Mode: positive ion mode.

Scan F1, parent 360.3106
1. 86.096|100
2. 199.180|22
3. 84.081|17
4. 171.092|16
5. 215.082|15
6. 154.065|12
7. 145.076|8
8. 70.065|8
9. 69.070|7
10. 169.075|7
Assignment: Ion formula probably C20H42NO4+. A better scan would help confirm this. Estimated probability 0.82. RT 3.3 min.
Assigned peaks: 69.070 C5H9+; 70.065 C4H8N+; 84.081 C5H10N+; 86.096 C5H12N+

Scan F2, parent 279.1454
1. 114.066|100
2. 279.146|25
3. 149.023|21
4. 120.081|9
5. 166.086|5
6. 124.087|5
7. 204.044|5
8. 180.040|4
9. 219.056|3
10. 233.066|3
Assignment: Likely CN(CC(=O)NC(Cc1ccccc1)C(=O)O)C(=N)N or a close isomer (C13H18N4O3, [M+H]+). Estimated probability 0.71. RT 3.4 min.
Candidates for C13H18N4O3 [M+H]+, with the chance of each: 0.71 CN(CC(=O)NC(Cc1ccccc1)C(=O)O)C(=N)N; 0.29 other
Assigned peaks: 114.066 C4H8N3O+; 120.081 C8H10N+; 124.087 C6H10N3+; 149.023 C8H5O3+; 166.086 C9H12NO2+; 279.146 precursor

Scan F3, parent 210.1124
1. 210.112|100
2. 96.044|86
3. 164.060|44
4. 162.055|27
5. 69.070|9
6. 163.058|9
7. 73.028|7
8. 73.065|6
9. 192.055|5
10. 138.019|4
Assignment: Ion formula probably C11H16NO3+. Estimated probability 0.76. RT 3.4 min.
Candidates for C11H15NO3 [M+H]+, with the chance of each: 0.14 2-(3-hydroxypyridin-1-ium-1-yl)-4-methylpentanoate, CC(C)CC(C(=O)[O-])[n+]1cccc(O)c1; 0.86 other
Assigned peaks: 69.070 C5H9+; 73.028 C3H5O2+; 73.065 C4H9O+; 96.044 C5H6NO+; 138.019 C6H4NO3+ (C5H12 lost); 162.055 C9H8NO2+ (C2H8O lost); 210.112 precursor

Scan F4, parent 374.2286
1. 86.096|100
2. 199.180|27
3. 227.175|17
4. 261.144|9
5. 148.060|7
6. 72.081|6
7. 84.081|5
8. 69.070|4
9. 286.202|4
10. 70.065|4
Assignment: [M+H]+ of C17H31N3O6; a weak lead is Ile-Ile-Glu, CCC(C)C(N)C(=O)NC(C(=O)NC(CCC(=O)O)C(=O)O)C(C)CC or something close to it. Estimated probability 0.51. RT 3.4 min.
Candidates for C17H31N3O6 [M+H]+, with the chance of each: 0.17 Ile-Ile-Glu, CCC(C)C(N)C(=O)NC(C(=O)NC(CCC(=O)O)C(=O)O)C(C)CC; 0.10 Leu-Leu-Glu, CC(C)CC(N)C(=O)NC(CC(C)C)C(=O)NC(CCC(=O)O)C(=O)O; 0.07 Ile-Leu-Glu, CCC(C)C(N)C(=O)NC(CC(C)C)C(=O)NC(CCC(=O)O)C(=O)O; 0.05 Leu-Ile-Glu, CCC(C)C(NC(=O)C(N)CC(C)C)C(=O)NC(CCC(=O)O)C(=O)O; 0.61 other
Assigned peaks: 69.070 C5H9+; 72.081 C4H10N+; 84.081 C5H10N+; 86.096 C5H12N+; 148.060 C5H10NO4+; 199.180 C11H23N2O+; 227.175 C12H23N2O2+; 261.144 C11H21N2O5+

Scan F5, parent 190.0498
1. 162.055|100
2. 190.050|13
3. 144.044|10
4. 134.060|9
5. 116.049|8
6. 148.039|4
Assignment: [M+H]+ of C10H7NO3, probably Kynurenic acid, O=C(O)c1cc(=O)c2ccccc2[nH]1. Estimated probability 0.79. RT 3.3 min.
Candidates for C10H7NO3 [M+H]+, with the chance of each: 0.79 Kynurenic acid, O=C(O)c1cc(=O)c2ccccc2[nH]1; 0.05 8-hydroxy-2-quinolinecarboxylic acid, O=C(O)c1ccc2cccc(O)c2n1; 0.16 other
Assigned peaks: 116.049 C8H6N+ (C2H2O3 lost); 134.060 C8H8NO+ (C2O2 lost); 144.044 C9H6NO+ (CH2O2 lost); 162.055 C9H8NO2+ (CO lost); 190.050 precursor

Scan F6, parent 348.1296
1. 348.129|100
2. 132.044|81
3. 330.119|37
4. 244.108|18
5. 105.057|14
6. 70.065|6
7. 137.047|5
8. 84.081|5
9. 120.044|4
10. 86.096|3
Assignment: Ion formula probably C15H18N5O5+. Another ion of the same compound would help confirm this. Estimated probability 0.89. RT 3.4 min.
Assigned peaks: 70.065 C4H8N+; 84.081 C5H10N+; 105.057 C7H7N+•; 120.044 C7H6NO+; 132.044 C8H6NO+; 244.108 C13H14N3O2+; 330.119 C15H16N5O4+ (H2O lost); 348.129 precursor

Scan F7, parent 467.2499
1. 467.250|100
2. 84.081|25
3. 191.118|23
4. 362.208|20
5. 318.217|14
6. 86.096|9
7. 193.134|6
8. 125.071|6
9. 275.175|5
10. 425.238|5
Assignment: Ion formula probably C22H35N4O7+. Class: Carboxylic acids and derivatives. Estimated probability 0.66. RT 3.3 min.
Candidates for C22H34N4O7 [M+H]+, with the chance of each: 0.11 CC(=O)NC(CCCCN=c1ccn(CCCCC(NC(C)=O)C(=O)O)c(C)c1O)C(=O)O; 0.89 other
Assigned peaks: 84.081 C5H10N+; 86.096 C5H12N+; 125.071 C6H9N2O+; 191.118 C11H15N2O+; 193.134 C11H17N2O+; 275.175 C16H23N2O2+; 318.217 C18H28N3O2+; 362.208 C19H28N3O4+; 425.238 C20H33N4O6+ (C2H2O lost); 467.250 precursor

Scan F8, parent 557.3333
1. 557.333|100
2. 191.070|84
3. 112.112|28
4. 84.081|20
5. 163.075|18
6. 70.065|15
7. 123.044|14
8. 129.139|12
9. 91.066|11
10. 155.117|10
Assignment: Ion C30H45N4O6+, likely [M+H]+ of C30H44N4O6; structure open. Estimated probability 0.80. RT 3.4 min.
Candidates for C30H44N4O6 [M+H]+, with the chance of each: 0.06 COc1ccc(C=CC(=O)NCCCNCCCCN(CCCN)C(=O)CCc2ccc(O)c(O)c2)cc1OC (in silico); 0.05 COc1ccc(C=CC(=O)NCCCNCCCCNCCCNC(=O)CCc2ccc(O)c(O)c2)cc1OC (in silico); 0.89 other
Assigned peaks: 70.065 C4H8N+; 84.081 C5H10N+; 112.112 C7H14N+; 123.044 C7H7O2+; 129.139 C7H17N2+; 155.117 C8H15N2O+; 163.075 C10H11O2+; 191.070 C11H11O3+; 557.333 precursor

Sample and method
Organism: Mus musculus
Instrument: Q Exactive
Preparation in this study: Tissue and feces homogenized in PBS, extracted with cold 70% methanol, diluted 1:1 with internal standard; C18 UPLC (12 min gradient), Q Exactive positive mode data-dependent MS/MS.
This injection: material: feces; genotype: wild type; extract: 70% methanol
Dataset: BAAT knockout mouse metabolome
Tags: Mouse, bile acid, BAAT
Repository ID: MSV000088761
